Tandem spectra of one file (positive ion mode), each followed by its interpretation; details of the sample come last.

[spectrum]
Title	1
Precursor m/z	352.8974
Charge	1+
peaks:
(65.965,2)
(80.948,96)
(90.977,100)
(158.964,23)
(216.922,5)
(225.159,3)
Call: Likely inorganic or metal-containing ion. It comes off at 774 s.

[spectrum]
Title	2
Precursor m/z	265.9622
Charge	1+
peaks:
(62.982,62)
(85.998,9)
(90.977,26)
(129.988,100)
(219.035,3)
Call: Likely inorganic or metal-containing ion. It comes off at 774 s.

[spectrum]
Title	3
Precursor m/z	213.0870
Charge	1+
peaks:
(73.029,100) (C3H5O2+)
(85.884,5)
(110.038,4)
(141.066,61) (C6H9N2O2+ (C3H4O2 lost))
(213.087,43) (C9H13N2O4+ precursor)
Call: Likely formula C9H12N2O4 ([M+H]+, ion C9H13N2O4+). It comes off at 776 s.

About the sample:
Source given for the study: environmental samples
Acquired on: Q Exactive
Study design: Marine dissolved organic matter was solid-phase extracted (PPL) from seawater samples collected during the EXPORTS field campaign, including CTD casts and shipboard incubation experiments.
Sample: setting: CTD cast seawater; method: LC-MS/MS positive mode, Q Exactive; material: seawater dissolved organic matter (PPL extract)
Data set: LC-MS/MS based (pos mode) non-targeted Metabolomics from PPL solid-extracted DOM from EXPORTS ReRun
